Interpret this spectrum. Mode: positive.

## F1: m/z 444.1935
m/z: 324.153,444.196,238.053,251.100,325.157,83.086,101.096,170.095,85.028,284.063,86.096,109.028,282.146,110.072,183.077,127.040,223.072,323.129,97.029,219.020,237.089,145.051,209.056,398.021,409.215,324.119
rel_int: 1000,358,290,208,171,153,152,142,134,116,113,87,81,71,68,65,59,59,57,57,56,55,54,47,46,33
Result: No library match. No confident formula. By mass alone: 101.096 C6H13O+, 97.029 C5H5O2+, 86.096 C5H12N+, 85.028 C4H5O2+, 83.086 C6H11+. Retention time: 0.7 min.

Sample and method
Organism: Zea mays with Bacillus subtilis
Acquired on: Q-Exactive
Preparation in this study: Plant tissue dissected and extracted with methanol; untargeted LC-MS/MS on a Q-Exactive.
Extract: methanol
Treatment: Bacillus subtilis inoculation
Material: corn plant tissue
Title: Corn-Bacillus Interaction V
